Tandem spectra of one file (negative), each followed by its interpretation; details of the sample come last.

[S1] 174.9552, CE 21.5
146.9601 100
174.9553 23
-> Reads as inorganic or metal-containing ion. Confidence 0.80. tR 4.4 min.

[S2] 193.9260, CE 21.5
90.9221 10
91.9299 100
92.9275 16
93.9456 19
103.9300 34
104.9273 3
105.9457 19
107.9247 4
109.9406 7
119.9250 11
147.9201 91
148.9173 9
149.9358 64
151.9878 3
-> Reads as inorganic or metal-containing ion. Confidence 0.80. tR 4.4 min.

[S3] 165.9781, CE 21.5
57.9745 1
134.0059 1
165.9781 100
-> Reads as inorganic or metal-containing ion. A better scan would help confirm this. Confidence 0.78. tR 4.5 min.

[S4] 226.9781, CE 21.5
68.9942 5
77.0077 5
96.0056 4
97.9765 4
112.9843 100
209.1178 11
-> Reads as inorganic or metal-containing ion. A better scan would help confirm this. Confidence 0.78. tR 4.6 min.

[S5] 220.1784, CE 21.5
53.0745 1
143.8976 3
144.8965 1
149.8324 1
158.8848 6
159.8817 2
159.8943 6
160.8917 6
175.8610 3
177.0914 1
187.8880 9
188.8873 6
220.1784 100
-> Reads as inorganic or metal-containing ion. Confidence 0.80. tR 4.5 min.

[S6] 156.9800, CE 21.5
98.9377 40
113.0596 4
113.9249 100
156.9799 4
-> Reads as inorganic or metal-containing ion. Confidence 0.80. tR 4.4 min.

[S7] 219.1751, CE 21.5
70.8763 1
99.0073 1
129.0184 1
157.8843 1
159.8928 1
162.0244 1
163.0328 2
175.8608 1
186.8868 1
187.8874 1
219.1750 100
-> Best ion formula, uncertain: C15H23O-. A better scan would help confirm this. tR 4.7 min.

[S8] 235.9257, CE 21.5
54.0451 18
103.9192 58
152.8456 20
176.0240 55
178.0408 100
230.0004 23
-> Reads as inorganic or metal-containing ion. A better scan would help confirm this. Confidence 0.78. tR 4.4 min.

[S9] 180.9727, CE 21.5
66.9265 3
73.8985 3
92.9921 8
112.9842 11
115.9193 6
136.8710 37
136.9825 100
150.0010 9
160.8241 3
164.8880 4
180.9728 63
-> Reads as inorganic or metal-containing ion. Confidence 0.80. tR 4.7 min.

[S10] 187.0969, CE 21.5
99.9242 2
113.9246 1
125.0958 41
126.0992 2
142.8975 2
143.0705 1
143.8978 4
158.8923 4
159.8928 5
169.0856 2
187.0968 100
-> Reads as inorganic or metal-containing ion. A better scan would help confirm this. Confidence 0.78. tR 4.4 min.

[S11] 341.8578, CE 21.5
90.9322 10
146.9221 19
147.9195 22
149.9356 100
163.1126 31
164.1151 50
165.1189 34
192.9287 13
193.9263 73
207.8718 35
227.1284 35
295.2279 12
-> Reads as inorganic or metal-containing ion. A better scan would help confirm this. Confidence 0.78. The spectrum may be mixed. tR 4.5 min.

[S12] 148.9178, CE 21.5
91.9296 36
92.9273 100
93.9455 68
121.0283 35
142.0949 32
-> Reads as inorganic or metal-containing ion. A better scan would help confirm this. Confidence 0.78. tR 4.5 min.

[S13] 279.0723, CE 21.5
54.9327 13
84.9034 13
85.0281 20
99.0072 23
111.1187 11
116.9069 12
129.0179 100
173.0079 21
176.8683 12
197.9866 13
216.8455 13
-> Composition C10H15O9-; not identified further. A better scan would help confirm this. tR 4.5 min.

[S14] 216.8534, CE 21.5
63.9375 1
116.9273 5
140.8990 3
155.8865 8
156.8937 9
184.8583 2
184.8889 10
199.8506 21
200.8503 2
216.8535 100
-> Reads as inorganic or metal-containing ion. Confidence 0.80. tR 4.4 min.

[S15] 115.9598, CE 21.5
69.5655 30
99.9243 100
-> Reads as inorganic or metal-containing ion. A better scan would help confirm this. Confidence 0.78. The spectrum may be mixed. tR 4.6 min.

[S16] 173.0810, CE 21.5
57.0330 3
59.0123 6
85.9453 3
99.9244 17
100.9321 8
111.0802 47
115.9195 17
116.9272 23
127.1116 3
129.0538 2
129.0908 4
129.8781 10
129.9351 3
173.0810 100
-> Reads as inorganic or metal-containing ion. A better scan would help confirm this. Confidence 0.78. The spectrum may be mixed. tR 4.4 min.

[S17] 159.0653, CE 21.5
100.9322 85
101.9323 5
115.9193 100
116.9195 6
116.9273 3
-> Reads as inorganic or metal-containing ion. Confidence 0.80. The spectrum may be mixed. tR 4.5 min.

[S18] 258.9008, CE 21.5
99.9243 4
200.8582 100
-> Reads as inorganic or metal-containing ion. A better scan would help confirm this. Confidence 0.78. tR 4.4 min.

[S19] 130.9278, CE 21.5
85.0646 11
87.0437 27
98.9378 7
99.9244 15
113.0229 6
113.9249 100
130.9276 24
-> Reads as inorganic or metal-containing ion. Confidence 0.80. The spectrum may be mixed. tR 4.6 min.

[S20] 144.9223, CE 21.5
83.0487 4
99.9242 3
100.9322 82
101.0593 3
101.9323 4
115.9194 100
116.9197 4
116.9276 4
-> Reads as inorganic or metal-containing ion. Confidence 0.80. tR 4.7 min.

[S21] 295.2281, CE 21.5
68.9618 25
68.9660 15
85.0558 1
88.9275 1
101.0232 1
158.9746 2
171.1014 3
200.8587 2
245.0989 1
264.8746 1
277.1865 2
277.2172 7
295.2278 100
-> Composition C18H31O3-; not identified further. A better scan would help confirm this. tR 4.5 min.

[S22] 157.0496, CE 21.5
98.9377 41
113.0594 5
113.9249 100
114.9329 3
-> Reads as inorganic or metal-containing ion. Confidence 0.80. The spectrum may be mixed. tR 4.5 min.

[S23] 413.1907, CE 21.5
130.0528 11 C8H6N2-•
146.0475 10
163.0326 6 C8H7N2S-
165.0285 5
166.0314 3
167.9057 3
194.0149 100 C8H6N2O2S-•
297.9419 3
316.9372 4
-> Likely formula C23H30N2O3S ([M-H]-, ion C23H29N2O3S-). Confidence 0.71. tR 4.6 min.
Chance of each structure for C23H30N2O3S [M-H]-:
- Cc1ccc2nc(S(=O)(=O)Cc3cc(C(C)(C)C)c(O)c(C(C)(C)C)c3)[nH]c2c1 (in silico), p=15%
- not listed, p=85%

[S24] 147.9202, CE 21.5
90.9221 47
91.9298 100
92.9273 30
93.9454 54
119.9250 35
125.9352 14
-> Reads as inorganic or metal-containing ion. Confidence 0.80. tR 4.5 min.

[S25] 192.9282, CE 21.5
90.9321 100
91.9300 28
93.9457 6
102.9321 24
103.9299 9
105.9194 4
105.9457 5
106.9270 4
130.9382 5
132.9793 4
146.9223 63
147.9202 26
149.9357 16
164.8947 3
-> Reads as inorganic or metal-containing ion. Confidence 0.80. tR 4.6 min.

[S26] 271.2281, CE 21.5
69.9959 1
225.2218 2 C15H29O- (loss of CH2O2)
271.2279 100 precursor
-> Composition C16H31O3-; not identified further. Class: Fatty Acyls. A better scan would help confirm this. Confidence 0.98. tR 4.4 min.

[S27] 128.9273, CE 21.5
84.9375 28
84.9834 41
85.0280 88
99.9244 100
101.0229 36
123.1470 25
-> Reads as inorganic or metal-containing ion. A better scan would help confirm this. Confidence 0.78. The spectrum may be mixed. tR 4.5 min.

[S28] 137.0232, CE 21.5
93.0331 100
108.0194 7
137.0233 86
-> Reads as inorganic or metal-containing ion. A better scan would help confirm this. Confidence 0.78. The spectrum may be mixed. tR 4.5 min.

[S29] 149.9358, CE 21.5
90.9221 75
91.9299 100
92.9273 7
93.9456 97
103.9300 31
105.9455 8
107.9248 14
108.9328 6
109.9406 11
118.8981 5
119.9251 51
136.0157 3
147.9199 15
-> Reads as inorganic or metal-containing ion. Confidence 0.80. tR 4.7 min.

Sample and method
Species: Solanum lycopersicum
Mass spectrometer: Thermo Q Exactive Plus Orbitrap
Study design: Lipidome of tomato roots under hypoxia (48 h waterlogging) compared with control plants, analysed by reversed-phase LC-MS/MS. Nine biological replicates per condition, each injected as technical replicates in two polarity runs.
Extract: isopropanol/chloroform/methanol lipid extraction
Method: C30 reversed phase, negative mode
Material: roots
Treatment: control (no waterlogging)
Strain: Moneymaker
Project: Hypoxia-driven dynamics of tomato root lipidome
